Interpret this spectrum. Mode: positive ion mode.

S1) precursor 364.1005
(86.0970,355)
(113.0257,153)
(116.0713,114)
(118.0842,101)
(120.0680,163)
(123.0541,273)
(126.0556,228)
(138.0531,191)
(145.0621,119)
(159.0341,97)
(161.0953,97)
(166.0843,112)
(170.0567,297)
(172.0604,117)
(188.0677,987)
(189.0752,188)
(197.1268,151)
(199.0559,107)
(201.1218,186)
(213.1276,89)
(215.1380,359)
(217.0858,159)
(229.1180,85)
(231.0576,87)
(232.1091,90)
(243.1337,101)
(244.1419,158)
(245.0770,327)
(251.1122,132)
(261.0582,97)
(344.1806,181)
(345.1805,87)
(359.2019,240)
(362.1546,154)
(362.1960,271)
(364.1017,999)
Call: Best ion formula, uncertain: C12H18N3O10+. A better scan would help confirm this. (p = 0.72). RT = 1.4 min.
Ranked candidates for C12H17N3O10 [M+H]+: O=C(O)C1OC(OCCn2c([N+](=O)[O-])cnc2CO)C(O)C(O)C1O: 24%; O=C(O)C1OC(OCc2ncc([N+](=O)[O-])n2CCO)C(O)C(O)C1O (in silico): 4%; none of these: 72%
Assigned peaks: 86.0970: C5H12N+; 116.0713: C5H10NO2+; 123.0541: C6H7N2O+; 126.0556: C6H8NO2+; 145.0621: C5H9N2O3+; 161.0953: C11H13O+; 170.0567: C6H8N3O3+; 172.0604: C7H10NO4+; 189.0752: C8H13O5+; 199.0559: C4H11N2O7+; 201.1218: C9H17N2O3+; 229.1180: C10H17N2O4+; 245.0770: C9H13N2O6+; 364.1017: C12H18N3O10+ precursor

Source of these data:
Source: Mus musculus
Acquired on: maXis
Genotype: Cd8a knockout
Antibiotics: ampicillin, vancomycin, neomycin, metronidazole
Material: feces
Health: NASH, obesity, HCC,CD8KO, ABX
Extract: ethanol-water (9:1)
Strain: C57Bl/6
Method: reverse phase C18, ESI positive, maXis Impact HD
Time: 11 months
Treatment: high-fat diet
Project: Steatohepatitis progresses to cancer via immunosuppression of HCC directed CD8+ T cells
